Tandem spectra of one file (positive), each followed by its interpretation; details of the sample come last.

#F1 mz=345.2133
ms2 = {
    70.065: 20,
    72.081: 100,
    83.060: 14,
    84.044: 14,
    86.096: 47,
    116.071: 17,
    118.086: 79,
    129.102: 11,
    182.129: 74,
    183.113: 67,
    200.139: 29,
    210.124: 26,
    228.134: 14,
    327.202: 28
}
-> Precursor loses H2O to 327.202. [M+H]+ of C15H28N4O5; a weak lead is Gln-Val-Val, CC(C)C(NC(=O)C(NC(=O)C(N)CCC(N)=O)C(C)C)C(=O)O or something close to it. Estimated probability 0.51. Observed at 0.8 min.
Candidates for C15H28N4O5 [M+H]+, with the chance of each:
  Gln-Val-Val, CC(C)C(NC(=O)C(NC(=O)C(N)CCC(N)=O)C(C)C)C(=O)O (0.39)
  none of these (0.61)

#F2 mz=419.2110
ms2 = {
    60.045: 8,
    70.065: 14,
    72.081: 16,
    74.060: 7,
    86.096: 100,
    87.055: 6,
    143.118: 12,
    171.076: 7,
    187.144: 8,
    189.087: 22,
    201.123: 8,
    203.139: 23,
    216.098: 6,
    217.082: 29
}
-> Main product ions: 217.082 C8H13N2O5+, 203.139 C9H19N2O3+, 189.087 C7H13N2O4+, 86.096 C5H12N+, 72.081 C4H10N+, 70.065 C4H8N+. Ion formula probably C17H31N4O8+. Estimated probability 0.78. Observed at 0.8 min.

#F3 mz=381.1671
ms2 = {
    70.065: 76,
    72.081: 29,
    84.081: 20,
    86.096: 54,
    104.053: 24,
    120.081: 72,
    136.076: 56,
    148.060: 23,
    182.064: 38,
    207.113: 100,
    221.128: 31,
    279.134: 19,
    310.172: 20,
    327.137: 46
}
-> Precursor loses 3 H2O to 327.137. Fragments with one fitting formula: 86.096 C5H12N+, 84.081 C5H10N+, 72.081 C4H10N+, 70.065 C4H8N+. Often a marker: 86.096 (leucine or isoleucine immonium), 84.081 (lysine or pipecolate immonium), 70.065 (proline immonium); isomers are possible. Formula candidates: C15H29N2O7S+ (93% of fragment height). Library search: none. Observed at 0.8 min.

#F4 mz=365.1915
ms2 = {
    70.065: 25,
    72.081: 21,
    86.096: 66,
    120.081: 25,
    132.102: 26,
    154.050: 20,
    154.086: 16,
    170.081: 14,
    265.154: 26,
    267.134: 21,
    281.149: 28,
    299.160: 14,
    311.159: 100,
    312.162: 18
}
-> Precursor loses 3 H2O to 311.159. Ion C15H29N2O8+, likely [M+H]+ of C15H28N2O8; structure open. A better scan would help confirm this. Estimated probability 0.71. Observed at 0.8 min.

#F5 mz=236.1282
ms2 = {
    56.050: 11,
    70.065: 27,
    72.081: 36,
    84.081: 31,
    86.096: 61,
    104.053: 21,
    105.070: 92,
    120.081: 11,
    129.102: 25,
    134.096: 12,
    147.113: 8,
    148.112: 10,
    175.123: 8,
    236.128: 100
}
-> Ion C13H18NO3+, likely [M+H]+ of C13H17NO3; structure open. Estimated probability 0.83. Observed at 0.8 min.

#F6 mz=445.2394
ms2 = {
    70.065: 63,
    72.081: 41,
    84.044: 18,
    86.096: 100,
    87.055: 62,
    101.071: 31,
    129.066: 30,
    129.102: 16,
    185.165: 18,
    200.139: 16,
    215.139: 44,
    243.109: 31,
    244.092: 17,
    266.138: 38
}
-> Ion formula probably C18H33N6O7+. A better scan would help confirm this. Estimated probability 0.73. Observed at 0.8 min.

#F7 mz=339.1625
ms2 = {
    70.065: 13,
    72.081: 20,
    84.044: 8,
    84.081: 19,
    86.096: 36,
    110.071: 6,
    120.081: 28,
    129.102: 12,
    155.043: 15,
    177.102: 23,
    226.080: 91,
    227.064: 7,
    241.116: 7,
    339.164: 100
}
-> Ion C13H24N4NaO5+, likely [M+Na]+ of C13H24N4O5; structure open. Estimated probability 0.73. Observed at 0.8 min.

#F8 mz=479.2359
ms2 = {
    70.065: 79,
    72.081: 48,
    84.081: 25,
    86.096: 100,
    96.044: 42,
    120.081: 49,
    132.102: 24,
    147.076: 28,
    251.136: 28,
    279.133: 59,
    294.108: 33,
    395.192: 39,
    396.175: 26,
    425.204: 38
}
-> Precursor loses 3 H2O to 425.204. Fragments with one fitting formula: 147.076 C5H11N2O3+, 132.102 C6H14NO2+, 96.044 C5H6NO+, 86.096 C5H12N+, 84.081 C5H10N+, 72.081 C4H10N+, 70.065 C4H8N+. Often a marker: 86.096 (leucine or isoleucine immonium), 84.081 (lysine or pipecolate immonium), 70.065 (proline immonium); isomers are possible. No confident formula. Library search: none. Observed at 0.8 min.

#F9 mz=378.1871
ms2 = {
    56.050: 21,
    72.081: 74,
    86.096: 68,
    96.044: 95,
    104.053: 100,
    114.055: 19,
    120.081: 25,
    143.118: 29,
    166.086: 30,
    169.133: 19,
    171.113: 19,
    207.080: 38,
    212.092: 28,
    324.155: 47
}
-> Precursor loses 3 H2O to 324.155. Fragments with one fitting formula: 171.113 C8H15N2O2+, 143.118 C7H15N2O+, 114.055 C5H8NO2+, 96.044 C5H6NO+, 86.096 C5H12N+, 72.081 C4H10N+, 56.050 C3H6N+. Often a marker: 86.096 (leucine or isoleucine immonium); isomers are possible. No confident formula. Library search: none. Observed at 0.8 min.

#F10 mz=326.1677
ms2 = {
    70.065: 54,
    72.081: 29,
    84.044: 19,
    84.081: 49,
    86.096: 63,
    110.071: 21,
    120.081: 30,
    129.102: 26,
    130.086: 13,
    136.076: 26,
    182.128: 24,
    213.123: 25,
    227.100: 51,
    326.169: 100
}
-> Ion formula probably C13H25N3NaO5+. Estimated probability 0.80. Observed at 0.8 min.

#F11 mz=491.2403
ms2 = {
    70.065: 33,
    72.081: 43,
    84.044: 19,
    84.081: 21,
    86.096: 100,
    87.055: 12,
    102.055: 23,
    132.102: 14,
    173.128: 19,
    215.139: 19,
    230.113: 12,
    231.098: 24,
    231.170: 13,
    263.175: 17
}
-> Fragments with one fitting formula: 132.102 C6H14NO2+, 102.055 C4H8NO2+, 87.055 C3H7N2O+, 86.096 C5H12N+, 84.081 C5H10N+, 84.044 C4H6NO+, 72.081 C4H10N+, 70.065 C4H8N+. Often a marker: 86.096 (leucine or isoleucine immonium), 84.081 (lysine or pipecolate immonium), 84.044 (glutamate or glutamine fragment); isomers are possible. No confident formula. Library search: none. Observed at 0.9 min.

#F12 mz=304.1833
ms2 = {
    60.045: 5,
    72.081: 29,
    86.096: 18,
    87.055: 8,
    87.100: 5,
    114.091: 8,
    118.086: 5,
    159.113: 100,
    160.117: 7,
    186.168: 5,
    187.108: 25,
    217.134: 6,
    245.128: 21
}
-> Fragments with one fitting formula: 87.055 C3H7N2O+, 86.096 C5H12N+, 72.081 C4H10N+, 60.045 C2H6NO+. Often a marker: 86.096 (leucine or isoleucine immonium); isomers are possible. No confident formula. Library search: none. Observed at 0.9 min.

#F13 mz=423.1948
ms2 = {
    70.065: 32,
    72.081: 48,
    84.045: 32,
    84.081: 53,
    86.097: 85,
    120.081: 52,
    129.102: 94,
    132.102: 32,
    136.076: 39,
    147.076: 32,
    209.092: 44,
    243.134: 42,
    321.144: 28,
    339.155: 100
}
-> Assigned ions: 339.155 C16H23N2O6+, 86.097 C5H12N+, 84.081 C5H10N+. Ion C17H31N2O10+, likely [M+H]+ of C17H30N2O10; structure open. Likely class: Carboxylic acids and derivatives. Estimated probability 0.87. Observed at 0.9 min.
Candidates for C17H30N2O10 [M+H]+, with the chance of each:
  CC(C)CC(NC(=O)C(CCC(=O)O)NCC(=O)C(O)C(O)C(O)CO)C(=O)O (in silico) (0.06)
  N-Fructosyl isoleucylglutamate, CCC(C)C(NCC1(O)OCC(O)C(O)C1O)C(=O)NC(CCC(=O)O)C(=O)O (0.05)
  none of these (0.89)

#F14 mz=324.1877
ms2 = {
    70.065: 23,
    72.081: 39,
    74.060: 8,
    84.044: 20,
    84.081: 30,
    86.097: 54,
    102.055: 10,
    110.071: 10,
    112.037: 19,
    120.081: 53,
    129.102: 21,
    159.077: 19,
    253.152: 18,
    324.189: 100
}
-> Ion formula probably C14H27N3NaO4+. Estimated probability 0.57. Observed at 0.9 min.

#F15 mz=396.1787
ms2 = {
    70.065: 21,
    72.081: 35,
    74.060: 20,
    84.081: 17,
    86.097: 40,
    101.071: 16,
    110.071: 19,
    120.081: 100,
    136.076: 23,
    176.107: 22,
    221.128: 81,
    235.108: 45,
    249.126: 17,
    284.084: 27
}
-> Fragments with one fitting formula: 110.071 C5H8N3+, 101.071 C4H9N2O+, 86.097 C5H12N+, 84.081 C5H10N+, 74.060 C3H8NO+, 72.081 C4H10N+, 70.065 C4H8N+. Often a marker: 110.071 (histidine immonium), 86.097 (leucine or isoleucine immonium), 84.081 (lysine or pipecolate immonium); isomers are possible. Formula candidates: C15H30N3O7S+ (97% of fragment height). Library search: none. Observed at 0.9 min.

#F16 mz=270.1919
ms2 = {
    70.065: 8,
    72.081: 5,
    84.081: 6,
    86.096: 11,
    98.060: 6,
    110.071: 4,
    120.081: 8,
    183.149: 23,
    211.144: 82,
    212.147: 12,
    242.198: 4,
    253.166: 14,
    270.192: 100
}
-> Precursor loses NH3 to 253.166. [M+H]+ of C12H23N5O2; a weak lead is cyclo(L-Leu-Arg), CC(C)CC1NC(=O)C(CCCNC(=N)N)NC1=O or something close to it. Likely class: Carboxylic acids and derivatives. Estimated probability 0.51. Observed at 0.9 min.
Candidates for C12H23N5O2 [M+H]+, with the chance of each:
  cyclo(L-Leu-Arg), CC(C)CC1NC(=O)C(CCCNC(=N)N)NC1=O (0.44)
  CCC(C)C1NC(=O)C(CCCNC(=N)N)NC1=O (in silico) (0.07)
  none of these (0.49)

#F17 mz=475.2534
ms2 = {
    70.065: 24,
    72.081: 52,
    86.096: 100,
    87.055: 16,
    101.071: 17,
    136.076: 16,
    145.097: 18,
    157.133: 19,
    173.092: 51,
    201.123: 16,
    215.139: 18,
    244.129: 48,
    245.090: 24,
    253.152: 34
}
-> Ion C19H35N6O8+, likely [M+H]+ of C19H34N6O8; structure open. A better scan would help confirm this. Estimated probability 0.77. Observed at 0.9 min.
Candidates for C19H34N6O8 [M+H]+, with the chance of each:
  CC(C)CC(NC(=O)C(NC(=O)C(CC(N)=O)NC(=O)C(N)CCC(N)=O)C(C)O)C(=O)O (in silico) (0.07)
  CCC(C)C(NC(=O)C(NC(=O)C(CC(N)=O)NC(=O)C(N)CCC(N)=O)C(C)O)C(=O)O (in silico) (0.03)
  none of these (0.90)

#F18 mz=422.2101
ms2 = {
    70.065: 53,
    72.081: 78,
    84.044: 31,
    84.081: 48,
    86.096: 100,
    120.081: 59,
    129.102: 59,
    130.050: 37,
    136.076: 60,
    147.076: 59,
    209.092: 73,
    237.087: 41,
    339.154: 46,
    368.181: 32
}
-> Fragments with one fitting formula: 147.076 C5H11N2O3+, 130.050 C5H8NO3+, 86.096 C5H12N+, 84.081 C5H10N+, 84.044 C4H6NO+, 72.081 C4H10N+, 70.065 C4H8N+. Often a marker: 86.096 (leucine or isoleucine immonium), 84.081 (lysine or pipecolate immonium), 84.044 (glutamate or glutamine fragment); isomers are possible. Formula candidates: C21H32N3O4S+ (92% of fragment height). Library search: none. Observed at 0.9 min.

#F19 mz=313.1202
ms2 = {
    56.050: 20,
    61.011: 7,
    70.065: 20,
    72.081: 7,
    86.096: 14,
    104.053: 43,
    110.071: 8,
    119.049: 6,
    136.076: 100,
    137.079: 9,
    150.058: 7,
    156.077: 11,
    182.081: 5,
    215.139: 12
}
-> Fragments: 215.139 C10H19N2O3+, 150.058 C5H12NO2S+, 104.053 C4H10NS+, 86.096 C5H12N+, 70.065 C4H8N+, 56.050 C3H6N+. Ion C14H21N2O4S+, likely [M+H]+ of C14H20N2O4S; structure open. Likely class: Carboxylic acids and derivatives. Estimated probability 0.89. Observed at 0.9 min.
Candidates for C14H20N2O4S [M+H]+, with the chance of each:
  Methionyl-tyrosine, CSCCC(N)C(=O)NC(Cc1ccc(O)cc1)C(=O)O (0.49)
  Tyr-Met, CSCCC(NC(=O)C(N)Cc1ccc(O)cc1)C(=O)O (0.04)
  none of these (0.47)

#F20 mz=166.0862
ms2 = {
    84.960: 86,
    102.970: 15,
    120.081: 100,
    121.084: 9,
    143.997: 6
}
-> Composition C9H12NO2+; not identified further. Possibly formed in the source. Some main peaks are unassigned, so the spectrum may be mixed. Observed at 0.9 min.

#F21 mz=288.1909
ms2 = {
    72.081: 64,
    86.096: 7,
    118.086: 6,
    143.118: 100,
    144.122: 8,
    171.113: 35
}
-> [M+H]+ of C13H25N3O4; a weak lead is Ala-Val-Val, CC(N)C(=O)NC(C(=O)NC(C(=O)O)C(C)C)C(C)C or something close to it. Likely class: Polypeptides. Estimated probability 0.70. Observed at 0.9 min.
Candidates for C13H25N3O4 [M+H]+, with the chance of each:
  Ala-Val-Val, CC(N)C(=O)NC(C(=O)NC(C(=O)O)C(C)C)C(C)C (0.70)
  none of these (0.30)

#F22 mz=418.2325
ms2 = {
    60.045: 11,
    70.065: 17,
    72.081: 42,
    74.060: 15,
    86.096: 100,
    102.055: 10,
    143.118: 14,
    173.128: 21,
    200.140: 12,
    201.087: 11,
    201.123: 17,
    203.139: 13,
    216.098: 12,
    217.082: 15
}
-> Formula candidates: C22H32N3O5+ (100% of fragment height). Top candidate: [M+H]+ of C22H31N3O5. If C22H32N3O5+: fragments: 173.128 C8H17N2O2+, 86.096 C5H12N+, 72.081 C4H10N+. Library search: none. Observed at 0.9 min.

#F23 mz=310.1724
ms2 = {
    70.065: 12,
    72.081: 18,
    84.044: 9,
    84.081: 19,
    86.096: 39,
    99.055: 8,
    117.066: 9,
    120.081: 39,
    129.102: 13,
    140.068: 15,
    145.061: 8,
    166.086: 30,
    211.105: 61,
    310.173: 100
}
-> Fragments: 211.105 C8H16N2NaO3+, 86.096 C5H12N+. Ion C13H25N3NaO4+, likely [M+Na]+ of C13H25N3O4; structure open. Estimated probability 0.74. Observed at 0.9 min.

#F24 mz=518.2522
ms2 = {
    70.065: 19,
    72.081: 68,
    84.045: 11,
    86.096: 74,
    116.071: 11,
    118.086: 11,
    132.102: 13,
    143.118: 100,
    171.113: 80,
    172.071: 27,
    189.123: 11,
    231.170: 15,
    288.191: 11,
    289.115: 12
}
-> Fragments with one fitting formula: 172.071 C6H10N3O3+, 143.118 C7H15N2O+, 132.102 C6H14NO2+, 118.086 C5H12NO2+, 86.096 C5H12N+, 84.045 C4H6NO+, 72.081 C4H10N+, 70.065 C4H8N+. Often a marker: 86.096 (leucine or isoleucine immonium), 70.065 (proline immonium); isomers are possible. Formula candidates: C23H40N3O8S+ (97% of fragment height). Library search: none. Observed at 0.9 min.

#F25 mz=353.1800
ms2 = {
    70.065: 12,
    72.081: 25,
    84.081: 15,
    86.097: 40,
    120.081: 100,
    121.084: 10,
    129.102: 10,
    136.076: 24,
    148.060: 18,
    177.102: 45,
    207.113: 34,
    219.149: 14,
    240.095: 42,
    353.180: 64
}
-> Ion C14H26N4NaO5+, likely [M+Na]+ of C14H26N4O5; structure open. Another ion of the same compound would help confirm this. Estimated probability 0.78. Observed at 0.9 min.

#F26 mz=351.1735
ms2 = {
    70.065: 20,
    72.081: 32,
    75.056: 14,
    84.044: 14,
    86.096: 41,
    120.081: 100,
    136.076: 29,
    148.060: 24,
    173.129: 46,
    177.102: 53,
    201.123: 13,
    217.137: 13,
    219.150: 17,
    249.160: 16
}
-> Fragments with one fitting formula: 173.129 C8H17N2O2+, 86.096 C5H12N+, 84.044 C4H6NO+, 75.056 C2H7N2O+, 72.081 C4H10N+, 70.065 C4H8N+. Often a marker: 86.096 (leucine or isoleucine immonium), 70.065 (proline immonium); isomers are possible. Formula candidates: C18H27N2O3S+ (92% of fragment height). Top candidate: [M+H]+ of C18H26N2O3S. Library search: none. Observed at 1.0 min.

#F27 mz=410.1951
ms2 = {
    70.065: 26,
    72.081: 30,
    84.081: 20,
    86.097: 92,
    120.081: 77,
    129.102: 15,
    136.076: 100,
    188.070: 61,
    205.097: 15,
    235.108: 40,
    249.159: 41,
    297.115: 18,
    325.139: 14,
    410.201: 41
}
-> Fragments with one fitting formula: 86.097 C5H12N+, 84.081 C5H10N+, 72.081 C4H10N+, 70.065 C4H8N+. Often a marker: 86.097 (leucine or isoleucine immonium), 84.081 (lysine or pipecolate immonium), 70.065 (proline immonium); isomers are possible. No confident formula. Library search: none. Observed at 1.0 min.

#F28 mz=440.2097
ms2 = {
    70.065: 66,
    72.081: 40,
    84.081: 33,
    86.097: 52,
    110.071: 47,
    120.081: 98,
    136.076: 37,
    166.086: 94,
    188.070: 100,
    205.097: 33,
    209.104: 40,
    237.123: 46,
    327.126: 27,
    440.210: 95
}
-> Fragments with one fitting formula: 110.071 C5H8N3+, 86.097 C5H12N+, 84.081 C5H10N+, 72.081 C4H10N+, 70.065 C4H8N+. Often a marker: 110.071 (histidine immonium), 86.097 (leucine or isoleucine immonium), 84.081 (lysine or pipecolate immonium); isomers are possible. No confident formula. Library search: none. Observed at 1.0 min.

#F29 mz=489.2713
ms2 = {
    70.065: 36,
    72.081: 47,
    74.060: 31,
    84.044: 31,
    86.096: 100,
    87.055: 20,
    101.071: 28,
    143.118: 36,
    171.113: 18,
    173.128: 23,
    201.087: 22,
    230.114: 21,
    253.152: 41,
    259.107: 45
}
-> Fragments with one fitting formula: 173.128 C8H17N2O2+, 143.118 C7H15N2O+, 101.071 C4H9N2O+, 86.096 C5H12N+, 84.044 C4H6NO+, 74.060 C3H8NO+, 72.081 C4H10N+, 70.065 C4H8N+. Often a marker: 86.096 (leucine or isoleucine immonium), 84.044 (glutamate or glutamine fragment), 70.065 (proline immonium); isomers are possible. No confident formula. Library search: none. Observed at 1.0 min.

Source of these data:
Source: Mus musculus
Instrument: Q Exactive
Study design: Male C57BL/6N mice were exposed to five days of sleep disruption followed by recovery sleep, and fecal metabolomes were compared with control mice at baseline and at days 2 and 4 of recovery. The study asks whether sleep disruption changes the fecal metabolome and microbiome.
Method: C18 UHPLC, Q Exactive, positive mode
Material: feces
Strain: C57BL/6N
Dataset: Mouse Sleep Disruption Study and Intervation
Tags: Sleep Disruption
Repository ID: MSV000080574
